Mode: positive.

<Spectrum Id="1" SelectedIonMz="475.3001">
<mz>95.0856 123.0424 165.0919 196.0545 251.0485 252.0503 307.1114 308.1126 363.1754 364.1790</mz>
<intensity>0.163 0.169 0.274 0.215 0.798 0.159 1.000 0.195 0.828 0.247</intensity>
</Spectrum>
Ion formula probably C28H44O4P+. This scan alone may not settle the call. RT 7.9 min.

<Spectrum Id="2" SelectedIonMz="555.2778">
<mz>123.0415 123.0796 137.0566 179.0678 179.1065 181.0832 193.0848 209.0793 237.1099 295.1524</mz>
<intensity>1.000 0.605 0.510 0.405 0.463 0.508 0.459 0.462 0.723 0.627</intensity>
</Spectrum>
Tentative formulas, best first: C26H44NaO11+ (96% of fragment height). RT 9.7 min.

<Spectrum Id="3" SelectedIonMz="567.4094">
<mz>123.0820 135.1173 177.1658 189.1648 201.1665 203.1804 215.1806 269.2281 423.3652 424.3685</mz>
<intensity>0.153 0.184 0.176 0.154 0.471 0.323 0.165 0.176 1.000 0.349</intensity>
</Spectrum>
Ion formula probably C36H55O5+. This scan alone may not settle the call. RT 7.6 min.
Peaks:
135.1173 = C10H15+
189.1648 = C14H21+
203.1804 = C15H23+
215.1806 = C16H23+
269.2281 = C20H29+
423.3652 = C30H47O+

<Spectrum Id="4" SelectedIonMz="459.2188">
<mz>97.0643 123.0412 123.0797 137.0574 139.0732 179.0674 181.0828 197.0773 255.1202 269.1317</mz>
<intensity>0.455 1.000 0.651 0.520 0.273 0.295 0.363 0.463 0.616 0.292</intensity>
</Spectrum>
Ion formula probably C20H36NaO10+. Another ion of the same compound would help confirm this. RT 9.6 min.
Peaks:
97.0643 = C6H9O+
123.0412 = C5H8NaO2+
137.0574 = C6H10NaO2+
139.0732 = C6H12NaO2+
179.0674 = C8H12NaO3+
181.0828 = C8H14NaO3+
197.0773 = C8H14NaO4+

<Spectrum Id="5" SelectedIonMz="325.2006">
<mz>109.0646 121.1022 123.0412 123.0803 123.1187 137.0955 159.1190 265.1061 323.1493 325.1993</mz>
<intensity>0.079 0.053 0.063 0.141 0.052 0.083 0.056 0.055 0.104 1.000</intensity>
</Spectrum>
Small ions: 121.1022 C9H13+. RT 7.2 min.

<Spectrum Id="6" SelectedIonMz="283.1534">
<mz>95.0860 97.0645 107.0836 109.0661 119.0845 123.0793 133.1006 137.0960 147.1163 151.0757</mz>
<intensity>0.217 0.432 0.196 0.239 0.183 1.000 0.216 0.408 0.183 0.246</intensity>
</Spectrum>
Likely artemisinin, CC1CCC2C(C)C(=O)OC3OC4(C)CCC1C32OO4 (C15H22O5, [M+H]+). RT 9.9 min.
Peaks:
95.0860 = C7H11+
97.0645 = C6H9O+
109.0661 = C7H9O+
119.0845 = C9H11+
133.1006 = C10H13+
137.0960 = C9H13O+
147.1163 = C11H15+
151.0757 = C9H11O2+
Ranked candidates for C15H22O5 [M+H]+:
artemisinin, CC1CCC2C(C)C(=O)OC3OC4(C)CCC1C32OO4 0.71
CC1CCC2CC(=O)OC3(C)OC4(C)CCC1C23OO4 0.05
CC1CCC23OOC(C)(O2)C2OC3(C1)C(C)C(=O)C2C 0.04
CC1COC2OC3(C)CCC4C(C)C(=O)CC1C24OO3 0.03
none of these 0.17

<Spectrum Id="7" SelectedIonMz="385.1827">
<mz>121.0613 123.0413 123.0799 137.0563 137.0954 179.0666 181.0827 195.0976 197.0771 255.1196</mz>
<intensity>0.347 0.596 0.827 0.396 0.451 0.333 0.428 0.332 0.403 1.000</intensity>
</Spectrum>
Tentative formulas, best first: C17H30NaO8+ (96% of fragment height). RT 9.7 min.

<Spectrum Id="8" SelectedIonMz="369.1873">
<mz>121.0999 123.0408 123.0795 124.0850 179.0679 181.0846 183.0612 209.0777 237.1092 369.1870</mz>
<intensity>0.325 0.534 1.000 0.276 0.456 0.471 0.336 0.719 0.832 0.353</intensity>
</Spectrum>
Likely formula C17H30O7 ([M+Na]+, ion C17H30NaO7+). This scan alone may not settle the call. RT 9.7 min.
Peaks:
123.0408 = C5H8NaO2+
179.0679 = C8H12NaO3+
183.0612 = C7H12NaO4+
209.0777 = C9H14NaO4+
237.1092 = C11H18NaO4+
369.1870 = precursor

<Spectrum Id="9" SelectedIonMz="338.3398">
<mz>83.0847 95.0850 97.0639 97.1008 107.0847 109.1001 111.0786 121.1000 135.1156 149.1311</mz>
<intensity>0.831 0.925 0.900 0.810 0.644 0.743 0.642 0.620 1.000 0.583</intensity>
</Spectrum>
Likely formula C22H43NO ([M+H]+, ion C22H44NO+). RT 9.2 min.
Peaks:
83.0847 = C6H11+
95.0850 = C7H11+
97.0639 = C6H9O+
97.1008 = C7H13+
107.0847 = C8H11+
109.1001 = C8H13+
121.1000 = C9H13+
135.1156 = C10H15+
149.1311 = C11H17+

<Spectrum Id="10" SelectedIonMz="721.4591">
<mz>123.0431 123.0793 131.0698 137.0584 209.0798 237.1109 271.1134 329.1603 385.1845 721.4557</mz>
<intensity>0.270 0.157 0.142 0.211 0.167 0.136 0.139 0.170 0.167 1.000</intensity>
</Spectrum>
Unknown. RT 8.0 min.

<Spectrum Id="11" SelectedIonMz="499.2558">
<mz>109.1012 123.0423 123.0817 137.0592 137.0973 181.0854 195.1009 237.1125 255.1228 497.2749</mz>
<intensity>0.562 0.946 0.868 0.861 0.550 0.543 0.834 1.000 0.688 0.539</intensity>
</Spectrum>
Tentative formulas, best first: C25H39O10+ (95% of fragment height). Small ions: 137.0973 C9H13O+, 109.1012 C8H13+. RT 7.6 min.

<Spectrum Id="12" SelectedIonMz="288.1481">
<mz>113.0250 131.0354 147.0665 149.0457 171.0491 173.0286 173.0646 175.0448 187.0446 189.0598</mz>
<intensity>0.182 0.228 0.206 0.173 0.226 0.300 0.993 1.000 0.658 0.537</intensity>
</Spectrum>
Unassigned. RT 7.7 min.

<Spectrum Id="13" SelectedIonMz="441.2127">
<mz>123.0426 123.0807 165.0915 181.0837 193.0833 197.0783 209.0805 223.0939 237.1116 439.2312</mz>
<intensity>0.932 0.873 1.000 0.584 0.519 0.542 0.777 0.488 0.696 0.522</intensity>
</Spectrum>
Tentative formulas, best first: C23H29N4O5+ (86% of fragment height). RT 7.6 min.

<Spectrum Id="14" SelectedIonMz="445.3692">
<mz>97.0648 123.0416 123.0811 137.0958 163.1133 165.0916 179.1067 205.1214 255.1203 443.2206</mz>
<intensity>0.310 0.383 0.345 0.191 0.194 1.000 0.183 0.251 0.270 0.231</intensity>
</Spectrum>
Likely formula C29H48O3 ([M+H]+, ion C29H49O3+). Likely class: Prenol lipids. This scan alone may not settle the call. RT 8.1 min.
Peaks:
97.0648 = C6H9O+
137.0958 = C9H13O+
165.0916 = C10H13O2+
179.1067 = C11H15O2+
205.1214 = C13H17O2+
Ranked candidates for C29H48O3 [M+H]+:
C=C(C)CCCC(C)CCCC(C)CCCC(C)(O)CCC1=C(C)C(=O)C(C)=C(C)C1=O 0.06
Cc1c(C)c2c(c(C=O)c1O)CCC(C)(CCCC(C)CCCC(C)CCCC(C)C)O2 0.06
Cc1c(C)c2c(c(C)c1O)CCC(C)(CCCC(C)CCCC(C)CCCC(C)C=O)O2 (in silico) 0.04
Cc1c(C)c2c(c(C)c1O)CCC(C)(CCCC(C)CCCC(C)CCCC1(C)CO1)O2 (in silico) 0.04
none of these 0.80

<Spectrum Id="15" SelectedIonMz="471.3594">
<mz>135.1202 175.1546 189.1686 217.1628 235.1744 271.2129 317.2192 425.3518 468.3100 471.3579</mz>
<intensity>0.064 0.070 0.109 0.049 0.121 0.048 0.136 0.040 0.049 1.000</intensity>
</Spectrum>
Losses from the precursor: CH2O2 to 425.3518. RT 6.7 min.

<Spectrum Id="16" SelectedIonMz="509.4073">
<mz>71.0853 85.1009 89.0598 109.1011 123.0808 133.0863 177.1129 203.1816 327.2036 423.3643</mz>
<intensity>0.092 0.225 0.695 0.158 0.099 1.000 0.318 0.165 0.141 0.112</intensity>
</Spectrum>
Likely formula C27H56O8 ([M+H]+, ion C27H57O8+). This scan alone may not settle the call. RT 7.2 min.
Peaks:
71.0853 = C5H11+
85.1009 = C6H13+
109.1011 = C8H13+
327.2036 = C14H31O8+
Ranked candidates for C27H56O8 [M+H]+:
CCCCCCCCCCCCCOCCOCCOCCOCCOCCOCCOCCO 0.10
CC(C)CCCCCCCCCCOCCOCCOCCOCCOCCOCCOCCO 0.08
none of these 0.82

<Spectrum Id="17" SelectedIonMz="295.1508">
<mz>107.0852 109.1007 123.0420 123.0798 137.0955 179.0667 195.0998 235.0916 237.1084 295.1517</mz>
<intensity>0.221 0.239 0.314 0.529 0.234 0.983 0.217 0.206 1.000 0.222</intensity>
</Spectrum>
Ion formula probably C12H19N6O3+. The call may need more than this one scan. RT 9.6 min.
Peaks:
107.0852 = C8H11+
109.1007 = C8H13+
179.0667 = C6H7N6O+
235.0916 = C9H11N6O2+ (C3H8O lost)
237.1084 = C9H13N6O2+ (C3H6O lost)
295.1517 = precursor
Ranked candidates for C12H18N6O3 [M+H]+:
Puromycin aminonucleoside, CN(C)c1ncnc2c1ncn2C1OC(CO)C(N)C1O 0.52
CN(C)c1ncnc2c1ncn2C1OC(CO)C(O)C1N 0.03
none of these 0.45

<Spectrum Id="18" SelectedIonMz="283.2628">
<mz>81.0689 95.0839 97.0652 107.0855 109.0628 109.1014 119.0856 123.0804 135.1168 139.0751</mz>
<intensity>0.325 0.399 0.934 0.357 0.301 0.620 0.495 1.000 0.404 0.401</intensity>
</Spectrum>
Ion formula probably C18H35O2+. RT 8.4 min.
Peaks:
81.0689 = C6H9+
95.0839 = C7H11+
97.0652 = C6H9O+
107.0855 = C8H11+
109.1014 = C8H13+
119.0856 = C9H11+
135.1168 = C10H15+

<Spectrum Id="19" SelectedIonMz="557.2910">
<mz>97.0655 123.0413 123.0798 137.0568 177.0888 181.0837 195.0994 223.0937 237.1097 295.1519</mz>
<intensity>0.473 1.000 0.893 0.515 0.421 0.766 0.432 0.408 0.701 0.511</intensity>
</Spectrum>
Not annotated. RT 9.8 min.

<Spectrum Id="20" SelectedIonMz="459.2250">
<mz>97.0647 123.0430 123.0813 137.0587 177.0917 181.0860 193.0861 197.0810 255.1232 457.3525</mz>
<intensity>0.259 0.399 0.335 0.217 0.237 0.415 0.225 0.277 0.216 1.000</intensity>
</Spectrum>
Unknown. RT 7.7 min.

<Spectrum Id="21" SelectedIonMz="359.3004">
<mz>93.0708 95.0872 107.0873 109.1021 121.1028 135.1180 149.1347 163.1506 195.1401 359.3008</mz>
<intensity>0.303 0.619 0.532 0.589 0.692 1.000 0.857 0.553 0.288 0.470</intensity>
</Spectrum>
Small ions: 135.1180 C10H15+, 109.1021 C8H13+, 93.0708 C7H9+. RT 6.8 min.

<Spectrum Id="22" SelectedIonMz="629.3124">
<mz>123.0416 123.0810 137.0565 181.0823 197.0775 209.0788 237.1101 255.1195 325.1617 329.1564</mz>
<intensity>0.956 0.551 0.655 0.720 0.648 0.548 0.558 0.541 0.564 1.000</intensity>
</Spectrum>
Tentative formulas, best first: C29H50NaO13+ (96% of fragment height). RT 9.6 min.

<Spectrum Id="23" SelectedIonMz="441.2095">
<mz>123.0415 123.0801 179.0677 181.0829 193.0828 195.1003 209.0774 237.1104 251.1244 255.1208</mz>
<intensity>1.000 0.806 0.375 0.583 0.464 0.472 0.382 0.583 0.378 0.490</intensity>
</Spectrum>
Likely formula C20H34O9 ([M+Na]+, ion C20H34NaO9+). This scan alone may not settle the call. RT 9.7 min.
Peaks:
123.0415 = C5H8NaO2+
179.0677 = C8H12NaO3+
181.0829 = C8H14NaO3+
193.0828 = C9H14NaO3+
209.0774 = C9H14NaO4+
251.1244 = C12H20NaO4+

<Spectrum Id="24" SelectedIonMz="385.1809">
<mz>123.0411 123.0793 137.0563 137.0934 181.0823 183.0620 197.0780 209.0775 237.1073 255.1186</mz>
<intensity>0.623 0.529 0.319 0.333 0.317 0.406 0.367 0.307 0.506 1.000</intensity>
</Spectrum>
No confident match or formula. RT 9.1 min.

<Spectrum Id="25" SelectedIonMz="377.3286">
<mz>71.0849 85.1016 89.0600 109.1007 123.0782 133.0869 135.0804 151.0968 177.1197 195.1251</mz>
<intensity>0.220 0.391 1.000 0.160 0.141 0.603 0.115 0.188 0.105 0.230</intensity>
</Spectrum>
Ion formula probably C21H45O5+. Likely class: Organooxygen compounds. RT 7.2 min.
Peaks:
71.0849 = C5H11+
85.1016 = C6H13+
109.1007 = C8H13+
135.0804 = C9H11O+
151.0968 = C6H15O4+
Ranked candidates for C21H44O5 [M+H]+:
2-[2-[2-(2-tridecoxyethoxy)ethoxy]ethoxy]ethanol, CCCCCCCCCCCCCOCCOCCOCCOCCO 0.40
2-[2-[2-(2-tridecan-5-yloxyethoxy)ethoxy]ethoxy]ethanol, CCCCCCCCC(CCCC)OCCOCCOCCOCCO 0.03
none of these 0.57

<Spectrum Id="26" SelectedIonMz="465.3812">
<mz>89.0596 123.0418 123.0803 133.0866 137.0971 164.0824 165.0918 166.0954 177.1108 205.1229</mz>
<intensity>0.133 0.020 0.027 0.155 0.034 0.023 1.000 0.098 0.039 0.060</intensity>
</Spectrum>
Ion formula probably C25H53O7+. RT 7.2 min.
Peaks:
165.0918 = C10H13O2+
205.1229 = C13H17O2+

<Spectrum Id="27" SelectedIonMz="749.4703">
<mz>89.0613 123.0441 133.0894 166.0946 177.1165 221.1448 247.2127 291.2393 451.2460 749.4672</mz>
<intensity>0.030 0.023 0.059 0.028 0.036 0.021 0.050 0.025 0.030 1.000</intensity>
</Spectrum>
Not annotated. RT 6.7 min.

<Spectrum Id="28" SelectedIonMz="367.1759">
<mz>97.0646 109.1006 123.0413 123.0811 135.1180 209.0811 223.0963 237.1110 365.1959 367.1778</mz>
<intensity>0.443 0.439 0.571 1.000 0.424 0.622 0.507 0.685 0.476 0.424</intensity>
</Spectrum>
Ion formula probably C19H27O7+. RT 7.5 min.
Peaks:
97.0646 = C6H9O+
109.1006 = C8H13+
135.1180 = C10H15+
209.0811 = C11H13O4+
223.0963 = C12H15O4+
237.1110 = C13H17O4+
367.1778 = precursor
Ranked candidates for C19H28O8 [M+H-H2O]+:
Artesunate, CC1CCC2C(C)C(OC(=O)CCC(=O)O)OC3OC4(C)CCC1C32OO4 0.12
none of these 0.88

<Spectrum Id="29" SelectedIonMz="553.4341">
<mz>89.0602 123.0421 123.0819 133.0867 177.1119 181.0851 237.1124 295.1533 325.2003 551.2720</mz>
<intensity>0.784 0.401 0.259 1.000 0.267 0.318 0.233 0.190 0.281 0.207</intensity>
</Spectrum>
Likely formula C29H60O9 ([M+H]+, ion C29H61O9+). This scan alone may not settle the call. RT 7.3 min.
Peaks:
89.0602 = C4H9O2+
133.0867 = C6H13O3+
177.1119 = C8H17O4+
181.0851 = C10H13O3+
237.1124 = C13H17O4+
Ranked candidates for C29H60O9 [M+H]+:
CCCCCCCCCCCCCOCCOCCOCCOCCOCCOCCOCCOCCO 0.16
none of these 0.84

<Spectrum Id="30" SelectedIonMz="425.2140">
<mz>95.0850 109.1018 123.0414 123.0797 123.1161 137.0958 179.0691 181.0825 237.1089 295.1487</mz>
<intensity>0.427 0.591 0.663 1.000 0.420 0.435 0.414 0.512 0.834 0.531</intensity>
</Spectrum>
Likely formula C20H34O8 ([M+Na]+, ion C20H34NaO8+). This scan alone may not settle the call. RT 9.7 min.
Peaks:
95.0850 = C7H11+
109.1018 = C8H13+
123.0414 = C5H8NaO2+
123.1161 = C9H15+
137.0958 = C9H13O+
181.0825 = C8H14NaO3+
237.1089 = C11H18NaO4+
295.1487 = C14H24NaO5+

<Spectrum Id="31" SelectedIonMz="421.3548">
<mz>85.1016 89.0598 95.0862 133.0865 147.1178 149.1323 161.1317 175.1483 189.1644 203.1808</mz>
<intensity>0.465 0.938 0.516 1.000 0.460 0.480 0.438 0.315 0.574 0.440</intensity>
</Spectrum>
Ion formula probably C23H49O6+. This scan alone may not settle the call. RT 7.2 min.
Peaks:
85.1016 = C6H13+
95.0862 = C7H11+
147.1178 = C11H15+
149.1323 = C11H17+
161.1317 = C12H17+
175.1483 = C13H19+
189.1644 = C14H21+
203.1808 = C15H23+
Ranked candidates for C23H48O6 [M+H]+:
2-[2-[2-[2-(2-tridecoxyethoxy)ethoxy]ethoxy]ethoxy]ethanol, CCCCCCCCCCCCCOCCOCCOCCOCCOCCO 0.25
none of these 0.75

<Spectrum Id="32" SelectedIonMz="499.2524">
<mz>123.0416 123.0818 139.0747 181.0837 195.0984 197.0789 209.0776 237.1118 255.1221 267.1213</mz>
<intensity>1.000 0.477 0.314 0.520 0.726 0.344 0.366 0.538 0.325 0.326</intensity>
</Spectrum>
Tentative formulas, best first: C23H40NaO10+ (96% of fragment height). RT 8.3 min.

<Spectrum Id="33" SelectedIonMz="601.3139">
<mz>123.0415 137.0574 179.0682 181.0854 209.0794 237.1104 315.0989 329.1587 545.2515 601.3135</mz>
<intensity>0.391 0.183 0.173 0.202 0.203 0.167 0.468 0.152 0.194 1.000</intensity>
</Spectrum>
Tentative formulas, best first: C35H46NaO7+ (95% of fragment height). Losses from the precursor: C4H8 to 545.2515. RT 8.0 min.

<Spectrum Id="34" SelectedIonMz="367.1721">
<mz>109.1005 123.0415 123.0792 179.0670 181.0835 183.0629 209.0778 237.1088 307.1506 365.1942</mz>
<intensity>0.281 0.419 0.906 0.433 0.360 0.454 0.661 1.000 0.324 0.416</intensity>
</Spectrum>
Ion formula probably C17H28NaO7+. The call may need more than this one scan. RT 9.7 min.
Peaks:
109.1005 = C8H13+
123.0415 = C5H8NaO2+
179.0670 = C8H12NaO3+
181.0835 = C8H14NaO3+
183.0629 = C7H12NaO4+
209.0778 = C9H14NaO4+
237.1088 = C11H18NaO4+
307.1506 = C15H24NaO5+ (C2H4O2 lost)

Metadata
Organism or sample type: Homo sapiens
Mass spectrometer: maXis
Extract: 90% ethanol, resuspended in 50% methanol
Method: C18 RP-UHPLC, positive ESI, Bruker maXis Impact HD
Material: feces (swab extract)
Title: feeding study
Tags: human, fecal, swab wash test
